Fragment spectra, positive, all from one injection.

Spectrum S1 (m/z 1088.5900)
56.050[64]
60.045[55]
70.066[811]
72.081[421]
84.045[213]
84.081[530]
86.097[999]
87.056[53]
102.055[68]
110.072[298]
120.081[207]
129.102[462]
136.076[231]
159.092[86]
Small ions: 159.092 C10H11N2+, 136.076 C8H10NO+, 120.081 C8H10N+, 110.072 C5H8N3+, 102.055 C4H8NO2+, 87.056 C3H7N2O+, 86.097 C5H12N+, 84.081 C5H10N+, 84.045 C4H6NO+, 72.081 C4H10N+, 70.066 C4H8N+, 60.045 C2H6NO+, 56.050 C3H6N+. Often a marker: 136.076 (tyrosine immonium), 120.081 (phenylalanine immonium), 110.072 (histidine immonium); isomers are possible. No formula scored well. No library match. Elutes at 4.4 min.

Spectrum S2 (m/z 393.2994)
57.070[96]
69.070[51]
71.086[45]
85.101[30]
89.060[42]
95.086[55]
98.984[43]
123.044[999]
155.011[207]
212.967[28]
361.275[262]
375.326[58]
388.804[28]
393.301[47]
Ion C24H41O4+, likely [M+H]+ of C24H40O4; structure open. Elutes at 7.8 min.
Structure candidates for C24H40O4 [M+H]+, most likely first: COC(=O)CCCCCCCCCCCCCCCCc1cc(O)cc(O)c1 (in silico) 13%; not listed 87%
Fragment ions: 57.070 C4H9+; 69.070 C5H9+; 71.086 C5H11+; 95.086 C7H11+; 123.044 C7H7O2+; 361.275 C23H37O3+ loss of CH4O; 393.301 precursor

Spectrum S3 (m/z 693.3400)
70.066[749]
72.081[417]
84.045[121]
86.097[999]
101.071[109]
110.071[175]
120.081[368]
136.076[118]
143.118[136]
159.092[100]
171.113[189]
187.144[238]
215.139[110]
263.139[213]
Small ions: 171.113 C8H15N2O2+, 159.092 C10H11N2+, 143.118 C7H15N2O+, 136.076 C8H10NO+, 120.081 C8H10N+, 110.071 C5H8N3+, 101.071 C4H9N2O+, 86.097 C5H12N+, 84.045 C4H6NO+, 72.081 C4H10N+, 70.066 C4H8N+. Often a marker: 120.081 (phenylalanine immonium), 110.071 (histidine immonium), 86.097 (leucine or isoleucine immonium); isomers are possible. No formula scored well. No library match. Elutes at 3.1 min.

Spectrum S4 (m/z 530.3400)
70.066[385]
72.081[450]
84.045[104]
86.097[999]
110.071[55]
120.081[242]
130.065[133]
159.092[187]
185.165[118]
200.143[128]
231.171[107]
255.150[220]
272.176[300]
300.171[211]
Small ions: 159.092 C10H11N2+, 130.065 C9H8N+, 120.081 C8H10N+, 110.071 C5H8N3+, 86.097 C5H12N+, 84.045 C4H6NO+, 72.081 C4H10N+, 70.066 C4H8N+. Often a marker: 159.092 (tryptophan immonium), 120.081 (phenylalanine immonium), 86.097 (leucine or isoleucine immonium); isomers are possible. No formula scored well. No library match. Elutes at 3.9 min.

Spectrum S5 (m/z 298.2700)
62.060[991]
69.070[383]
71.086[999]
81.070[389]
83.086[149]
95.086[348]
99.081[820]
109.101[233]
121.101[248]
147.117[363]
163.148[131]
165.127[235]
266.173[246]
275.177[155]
Small ions: 95.086 C7H11+, 83.086 C6H11+, 81.070 C6H9+, 71.086 C5H11+, 69.070 C5H9+, 62.060 C2H8NO+. No formula scored well. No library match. Elutes at 6.8 min.

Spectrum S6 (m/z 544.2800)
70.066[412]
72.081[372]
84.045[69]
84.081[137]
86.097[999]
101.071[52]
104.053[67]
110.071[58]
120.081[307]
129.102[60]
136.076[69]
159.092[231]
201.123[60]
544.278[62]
Small ions: 159.092 C10H11N2+, 136.076 C8H10NO+, 120.081 C8H10N+, 110.071 C5H8N3+, 101.071 C4H9N2O+, 86.097 C5H12N+, 84.081 C5H10N+, 84.045 C4H6NO+, 72.081 C4H10N+, 70.066 C4H8N+. Often a marker: 159.092 (tryptophan immonium), 120.081 (phenylalanine immonium), 86.097 (leucine or isoleucine immonium); isomers are possible. Formula candidates: C32H38N3O5+ 0.14; C24H42N5O7S+ 0.11. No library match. Elutes at 4.0 min.

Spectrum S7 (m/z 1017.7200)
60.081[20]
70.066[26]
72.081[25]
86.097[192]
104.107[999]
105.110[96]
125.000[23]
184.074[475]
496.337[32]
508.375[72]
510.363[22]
Small ions: 104.107 C5H14NO+, 86.097 C5H12N+. Often a marker: 104.107 (choline); isomers are possible. No formula scored well. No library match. Elutes at 6.5 min.

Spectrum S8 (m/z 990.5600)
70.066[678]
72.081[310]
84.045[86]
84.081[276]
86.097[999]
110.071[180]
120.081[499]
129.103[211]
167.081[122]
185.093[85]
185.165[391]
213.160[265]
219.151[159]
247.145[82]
Small ions: 120.081 C8H10N+, 110.071 C5H8N3+, 86.097 C5H12N+, 84.081 C5H10N+, 84.045 C4H6NO+, 72.081 C4H10N+, 70.066 C4H8N+. Often a marker: 120.081 (phenylalanine immonium), 110.071 (histidine immonium), 86.097 (leucine or isoleucine immonium); isomers are possible. No formula scored well. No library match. Elutes at 3.5 min.

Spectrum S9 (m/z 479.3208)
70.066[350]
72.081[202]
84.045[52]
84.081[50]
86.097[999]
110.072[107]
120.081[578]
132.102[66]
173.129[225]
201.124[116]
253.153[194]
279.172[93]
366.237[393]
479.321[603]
Best ion formula, uncertain: C23H44N4NaO5+. Elutes at 3.4 min.
Fragment ions: 70.066 C4H8N+; 72.081 C4H10N+; 84.045 C4H6NO+; 84.081 C5H10N+; 86.097 C5H12N+; 110.072 C5H8N3+; 120.081 C8H10N+; 132.102 C6H14NO2+; 173.129 C8H17N2O2+; 201.124 C9H17N2O3+; 253.153 C11H22N2NaO3+; 279.172 C15H23N2O3+; 366.237 C17H33N3NaO4+; 479.321 precursor

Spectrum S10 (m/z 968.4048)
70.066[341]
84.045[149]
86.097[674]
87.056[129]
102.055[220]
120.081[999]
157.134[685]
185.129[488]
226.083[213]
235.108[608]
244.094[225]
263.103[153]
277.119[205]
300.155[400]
Small ions: 157.134 C8H17N2O+, 120.081 C8H10N+, 102.055 C4H8NO2+, 87.056 C3H7N2O+, 86.097 C5H12N+, 84.045 C4H6NO+, 70.066 C4H8N+. Often a marker: 120.081 (phenylalanine immonium), 86.097 (leucine or isoleucine immonium), 70.066 (proline immonium); isomers are possible. No formula scored well. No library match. Elutes at 3.2 min.

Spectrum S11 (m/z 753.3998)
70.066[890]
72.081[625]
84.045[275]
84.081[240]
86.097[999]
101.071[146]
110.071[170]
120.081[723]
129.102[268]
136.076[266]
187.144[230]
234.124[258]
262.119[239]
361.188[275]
Small ions: 136.076 C8H10NO+, 120.081 C8H10N+, 110.071 C5H8N3+, 101.071 C4H9N2O+, 86.097 C5H12N+, 84.081 C5H10N+, 84.045 C4H6NO+, 72.081 C4H10N+, 70.066 C4H8N+. Often a marker: 136.076 (tyrosine immonium), 120.081 (phenylalanine immonium), 110.071 (histidine immonium); isomers are possible. No formula scored well. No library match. Elutes at 3.7 min.

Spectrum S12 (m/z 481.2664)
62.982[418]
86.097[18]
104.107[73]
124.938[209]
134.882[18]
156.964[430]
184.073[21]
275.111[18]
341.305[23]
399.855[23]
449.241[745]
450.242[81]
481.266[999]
Precursor loses CH4O to 449.241. Small ions: 104.107 C5H14NO+. No formula scored well. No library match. Elutes at 7.9 min.

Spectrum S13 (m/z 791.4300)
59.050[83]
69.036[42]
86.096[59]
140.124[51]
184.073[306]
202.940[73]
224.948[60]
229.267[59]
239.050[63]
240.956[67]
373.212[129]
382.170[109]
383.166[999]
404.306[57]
Small ions: 86.096 C5H12N+, 59.050 C3H7O+. No formula scored well. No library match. Elutes at 7.7 min.

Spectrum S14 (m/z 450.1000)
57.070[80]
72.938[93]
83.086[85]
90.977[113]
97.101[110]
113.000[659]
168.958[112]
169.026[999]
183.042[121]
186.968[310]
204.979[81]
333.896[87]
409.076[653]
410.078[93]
Small ions: 97.101 C7H13+, 83.086 C6H11+, 57.070 C4H9+. No formula scored well. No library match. Elutes at 7.7 min.

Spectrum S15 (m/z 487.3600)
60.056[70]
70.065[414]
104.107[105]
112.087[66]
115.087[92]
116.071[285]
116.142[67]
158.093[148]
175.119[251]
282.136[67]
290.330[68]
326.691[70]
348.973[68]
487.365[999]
Small ions: 158.093 C6H12N3O2+, 116.071 C5H10NO2+, 115.087 C5H11N2O+, 112.087 C5H10N3+, 104.107 C5H14NO+, 70.065 C4H8N+. Often a marker: 104.107 (choline), 70.065 (proline immonium); isomers are possible. No formula scored well. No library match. Elutes at 6.0 min.

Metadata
Organism or sample type: Mus musculus
MS platform: Q Exactive
Extract: methanol-water (1:1)
Method: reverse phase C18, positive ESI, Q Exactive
Material: colon
Project: ABX 3D Mouse Plates 1-16
Accession: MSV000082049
